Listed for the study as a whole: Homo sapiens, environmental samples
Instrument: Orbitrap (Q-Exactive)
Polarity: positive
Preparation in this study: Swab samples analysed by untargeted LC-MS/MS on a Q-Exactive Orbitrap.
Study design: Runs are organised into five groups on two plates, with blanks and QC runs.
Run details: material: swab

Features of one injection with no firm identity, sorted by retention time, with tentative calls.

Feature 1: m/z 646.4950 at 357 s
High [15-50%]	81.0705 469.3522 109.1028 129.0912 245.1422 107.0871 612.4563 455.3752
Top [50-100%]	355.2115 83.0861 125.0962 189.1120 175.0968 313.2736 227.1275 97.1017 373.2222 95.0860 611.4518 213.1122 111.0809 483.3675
Low-mass fragments fit 129.0912 C7H13O2+, 111.0809 C7H11O+, 97.1017 C7H13+, 95.0860 C7H11+, 83.0861 C6H11+, 81.0705 C6H9+.

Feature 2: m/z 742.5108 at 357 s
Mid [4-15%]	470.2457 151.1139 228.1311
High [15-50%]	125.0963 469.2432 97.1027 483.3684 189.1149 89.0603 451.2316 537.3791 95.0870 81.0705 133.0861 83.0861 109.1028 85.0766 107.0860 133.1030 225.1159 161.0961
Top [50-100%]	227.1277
Low-mass fragments fit 107.0860 C8H11+, 89.0603 C4H9O2+, 85.0766 C4H9N2+, 83.0861 C6H11+, 81.0705 C6H9+. Possible markers: 89.0603 (polyethylene glycol unit).

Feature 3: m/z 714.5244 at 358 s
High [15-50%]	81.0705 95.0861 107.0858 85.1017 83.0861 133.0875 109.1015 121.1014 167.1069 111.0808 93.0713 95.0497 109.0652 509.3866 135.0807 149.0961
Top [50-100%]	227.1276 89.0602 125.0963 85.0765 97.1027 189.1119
Low-mass fragments fit 111.0808 C7H11O+, 109.1015 C8H13+, 109.0652 C7H9O+, 107.0858 C8H11+, 95.0861 C7H11+, 95.0497 C6H7O+, 89.0602 C4H9O2+, 85.1017 C6H13+, 85.0765 C4H9N2+, 83.0861 C6H11+, 81.0705 C6H9+. Possible markers: 89.0602 (polyethylene glycol unit).

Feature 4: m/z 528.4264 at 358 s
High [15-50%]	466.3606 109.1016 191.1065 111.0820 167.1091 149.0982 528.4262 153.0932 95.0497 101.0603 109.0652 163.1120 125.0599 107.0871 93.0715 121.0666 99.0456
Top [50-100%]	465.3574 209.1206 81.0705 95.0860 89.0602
Ion formula probably C30H58NO6+. A better scan would help confirm this.

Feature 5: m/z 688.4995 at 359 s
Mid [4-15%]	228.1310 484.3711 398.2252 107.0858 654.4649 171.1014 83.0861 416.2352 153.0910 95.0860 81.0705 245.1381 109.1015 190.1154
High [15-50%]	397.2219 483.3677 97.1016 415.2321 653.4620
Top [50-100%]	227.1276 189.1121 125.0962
Ion formula probably C37H70NO10+.
Peaks: 653.4620 = C37H65O9+ (loss of H2O + NH3); 483.3677 = C28H51O6+; 415.2321 = C21H35O8+; 245.1381 = C12H21O5+; 227.1276 = C12H19O4+; 189.1121 = C9H17O4+; 171.1014 = C9H15O3+; 109.1015 = C8H13+; 107.0858 = C8H11+; 97.1016 = C7H13+; 95.0860 = C7H11+; 83.0861 = C6H11+; 81.0705 = C6H9+

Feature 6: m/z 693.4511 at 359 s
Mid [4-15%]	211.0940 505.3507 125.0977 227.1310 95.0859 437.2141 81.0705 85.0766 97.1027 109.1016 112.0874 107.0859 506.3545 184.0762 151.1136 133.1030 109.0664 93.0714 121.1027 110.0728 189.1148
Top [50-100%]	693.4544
Low-mass fragments fit 109.1016 C8H13+, 107.0859 C8H11+, 95.0859 C7H11+, 85.0766 C4H9N2+, 81.0705 C6H9+.

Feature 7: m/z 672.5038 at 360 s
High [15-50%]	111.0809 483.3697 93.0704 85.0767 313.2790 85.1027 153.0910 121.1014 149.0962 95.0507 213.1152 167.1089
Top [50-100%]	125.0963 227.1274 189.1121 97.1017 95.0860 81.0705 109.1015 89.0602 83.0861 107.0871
Low-mass fragments fit 111.0809 C7H11O+, 109.1015 C8H13+, 97.1017 C7H13+, 95.0860 C7H11+, 93.0704 C7H9+, 89.0602 C4H9O2+, 85.0767 C4H9N2+, 83.0861 C6H11+, 81.0705 C6H9+. Possible markers: 89.0602 (polyethylene glycol unit).

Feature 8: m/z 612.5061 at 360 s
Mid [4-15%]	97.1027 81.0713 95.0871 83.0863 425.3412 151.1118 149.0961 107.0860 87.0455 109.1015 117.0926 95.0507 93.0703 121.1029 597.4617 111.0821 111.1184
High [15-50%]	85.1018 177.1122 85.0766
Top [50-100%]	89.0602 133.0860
Ion formula probably C32H70NO9+. Estimated probability 0.56.
Peaks: 151.1118 = C10H15O+; 109.1015 = C8H13+; 107.0860 = C8H11+; 93.0703 = C7H9+; 85.1018 = C6H13+; 83.0863 = C6H11+
Chance of each structure for C32H66O9 [M+NH4]+: CCCCCCCCCCCCCCCCOCCOCCOCCOCCOCCOCCOCCOCCO (43%); other (57%)

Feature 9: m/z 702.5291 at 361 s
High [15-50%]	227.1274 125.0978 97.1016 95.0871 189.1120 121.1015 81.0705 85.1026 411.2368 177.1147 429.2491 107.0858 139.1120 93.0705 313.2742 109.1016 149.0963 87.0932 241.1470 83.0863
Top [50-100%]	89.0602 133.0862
Low-mass fragments fit 139.1120 C9H15O+, 109.1016 C8H13+, 107.0858 C8H11+, 97.1016 C7H13+, 93.0705 C7H9+, 89.0602 C4H9O2+, 83.0863 C6H11+, 81.0705 C6H9+. Possible markers: 89.0602 (polyethylene glycol unit).

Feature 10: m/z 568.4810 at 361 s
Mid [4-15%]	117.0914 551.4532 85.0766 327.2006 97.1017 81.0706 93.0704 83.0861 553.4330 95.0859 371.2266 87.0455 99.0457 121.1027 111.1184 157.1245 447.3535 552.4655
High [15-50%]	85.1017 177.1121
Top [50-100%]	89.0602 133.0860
[M+NH4]+ of C30H62O8; a weak lead is CCCCCCCCCCCCCCCCOCCOCCOCCOCCOCCOCCOCCO or something close to it. Likely class: Organooxygen compounds. Estimated probability 0.66.
Peaks: 551.4532 = C30H63O8+ (loss of NH3); 327.2006 = C14H31O8+; 117.0914 = C6H13O2+; 97.1017 = C7H13+; 95.0859 = C7H11+; 93.0704 = C7H9+; 85.1017 = C6H13+; 83.0861 = C6H11+; 81.0706 = C6H9+
Chance of each structure for C30H62O8 [M+NH4]+: CCCCCCCCCCCCCCCCOCCOCCOCCOCCOCCOCCOCCO (66%); other (34%)

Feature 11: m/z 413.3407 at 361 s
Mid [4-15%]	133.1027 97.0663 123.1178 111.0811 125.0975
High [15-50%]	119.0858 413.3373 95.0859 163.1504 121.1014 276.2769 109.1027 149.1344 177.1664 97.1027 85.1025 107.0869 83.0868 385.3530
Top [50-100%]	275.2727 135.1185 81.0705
Low-mass fragments fit 119.0858 C9H11+, 111.0811 C7H11O+, 95.0859 C7H11+, 81.0705 C6H9+.

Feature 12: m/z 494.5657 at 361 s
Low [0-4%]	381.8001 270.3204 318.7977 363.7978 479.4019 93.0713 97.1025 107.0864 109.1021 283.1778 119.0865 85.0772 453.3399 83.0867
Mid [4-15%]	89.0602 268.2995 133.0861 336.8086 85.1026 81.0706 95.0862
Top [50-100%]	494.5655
Ion formula probably C34H72N+.

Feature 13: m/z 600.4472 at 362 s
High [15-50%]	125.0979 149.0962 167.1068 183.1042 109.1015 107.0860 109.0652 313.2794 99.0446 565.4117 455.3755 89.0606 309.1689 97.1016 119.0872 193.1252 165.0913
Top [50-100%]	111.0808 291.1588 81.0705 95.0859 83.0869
Ion formula probably C33H62NO8+. A better scan would help confirm this. Estimated probability 0.77.
Peaks: 565.4117 = C33H57O7+ (loss of H2O + NH3); 455.3755 = C30H49NO2+•; 309.1689 = C17H25O5+; 291.1588 = C17H23O4+; 183.1042 = C13H13N+•; 167.1068 = C10H15O2+; 165.0913 = C10H13O2+; 111.0808 = C7H11O+; 109.1015 = C8H13+; 109.0652 = C7H9O+; 107.0860 = C8H11+; 99.0446 = C5H7O2+; 97.1016 = C7H13+; 95.0859 = C7H11+; 81.0705 = C6H9+

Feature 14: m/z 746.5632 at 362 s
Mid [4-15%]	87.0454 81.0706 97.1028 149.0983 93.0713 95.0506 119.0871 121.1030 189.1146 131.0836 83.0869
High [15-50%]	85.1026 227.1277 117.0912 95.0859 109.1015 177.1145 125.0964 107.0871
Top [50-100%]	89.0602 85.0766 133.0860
Ion C37H80NO13+, likely [M+NH4]+ of C37H76O13; structure open. A better scan would help confirm this. Estimated probability 0.72.
Peaks: 227.1277 = C12H19O4+; 189.1146 = C12H15NO+•; 177.1145 = C11H15NO+•; 117.0912 = C6H13O2+; 109.1015 = C8H13+; 95.0859 = C7H11+; 89.0602 = C4H9O2+; 81.0706 = C6H9+
Chance of each structure for C37H76O13 [M+NH4]+: CCCCCCCCCCCCCOCCOCCOCCOCCOCCOCCOCCOCCOCCOCCOCCOCCO (27%); CC(C)CCCCCCCCCCOCCOCCOCCOCCOCCOCCOCCOCCOCCOCCOCCOCCO (3%); other (70%)

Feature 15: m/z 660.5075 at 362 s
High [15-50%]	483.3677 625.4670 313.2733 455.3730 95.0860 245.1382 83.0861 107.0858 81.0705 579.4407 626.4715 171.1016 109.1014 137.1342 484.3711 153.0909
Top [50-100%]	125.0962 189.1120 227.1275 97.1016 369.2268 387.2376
Low-mass fragments fit 171.1016 C9H15O3+, 109.1014 C8H13+, 107.0858 C8H11+, 97.1016 C7H13+, 95.0860 C7H11+, 83.0861 C6H11+, 81.0705 C6H9+.

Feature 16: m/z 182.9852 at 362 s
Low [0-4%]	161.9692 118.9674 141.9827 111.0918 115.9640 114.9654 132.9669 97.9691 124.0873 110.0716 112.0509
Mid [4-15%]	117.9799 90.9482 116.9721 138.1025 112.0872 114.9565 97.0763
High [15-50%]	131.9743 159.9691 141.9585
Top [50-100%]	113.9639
Reads as inorganic or metal-containing ion. Estimated probability 0.80.

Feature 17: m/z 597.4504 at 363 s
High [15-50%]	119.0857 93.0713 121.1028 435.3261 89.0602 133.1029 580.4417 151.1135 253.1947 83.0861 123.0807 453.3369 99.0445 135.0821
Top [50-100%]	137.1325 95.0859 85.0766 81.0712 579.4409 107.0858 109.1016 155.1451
Ion formula probably C38H61O5+. Another ion of the same compound would help confirm this.

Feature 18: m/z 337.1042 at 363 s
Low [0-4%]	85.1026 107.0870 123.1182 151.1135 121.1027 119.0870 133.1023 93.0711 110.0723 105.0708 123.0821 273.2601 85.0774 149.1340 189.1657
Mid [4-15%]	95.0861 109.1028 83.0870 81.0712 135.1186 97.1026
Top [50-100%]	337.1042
The ion is C18H18NaO5+. Another ion of the same compound would help confirm this.

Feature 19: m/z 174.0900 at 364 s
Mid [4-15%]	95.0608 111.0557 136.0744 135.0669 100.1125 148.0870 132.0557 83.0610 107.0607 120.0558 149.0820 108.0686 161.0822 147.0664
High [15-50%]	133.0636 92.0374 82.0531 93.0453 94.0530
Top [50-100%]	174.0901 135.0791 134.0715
Low-mass fragments fit 161.0822 C8H9N4+, 147.0664 C7H7N4+, 134.0715 C7H8N3+, 132.0557 C7H6N3+, 120.0558 C6H6N3+, 107.0607 C6H7N2+.

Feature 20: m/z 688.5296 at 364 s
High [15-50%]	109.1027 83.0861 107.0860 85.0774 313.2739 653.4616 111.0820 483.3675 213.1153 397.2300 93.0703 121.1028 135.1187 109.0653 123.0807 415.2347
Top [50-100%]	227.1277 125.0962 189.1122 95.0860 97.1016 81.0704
Low-mass fragments fit 109.0653 C7H9O+, 107.0860 C8H11+, 97.1016 C7H13+, 95.0860 C7H11+, 93.0703 C7H9+, 83.0861 C6H11+, 81.0704 C6H9+.

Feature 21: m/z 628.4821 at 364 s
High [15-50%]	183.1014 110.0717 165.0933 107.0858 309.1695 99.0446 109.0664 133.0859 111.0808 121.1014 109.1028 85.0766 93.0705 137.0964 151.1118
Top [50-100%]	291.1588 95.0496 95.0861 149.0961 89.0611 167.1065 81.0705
Low-mass fragments fit 151.1118 C10H15O+, 137.0964 C9H13O+, 111.0808 C7H11O+, 110.0717 C5H8N3+, 107.0858 C8H11+, 99.0446 C5H7O2+, 95.0861 C7H11+, 95.0496 C6H7O+, 93.0705 C7H9+, 85.0766 C4H9N2+, 81.0705 C6H9+. Possible markers: 110.0717 (histidine immonium).

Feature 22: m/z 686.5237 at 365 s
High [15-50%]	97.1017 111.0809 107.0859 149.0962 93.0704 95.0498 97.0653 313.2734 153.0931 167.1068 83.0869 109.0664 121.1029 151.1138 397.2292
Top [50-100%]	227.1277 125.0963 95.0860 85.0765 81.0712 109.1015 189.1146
Low-mass fragments fit 111.0809 C7H11O+, 109.1015 C8H13+, 107.0859 C8H11+, 97.1017 C7H13+, 97.0653 C6H9O+, 95.0860 C7H11+, 95.0498 C6H7O+, 93.0704 C7H9+, 85.0765 C4H9N2+.
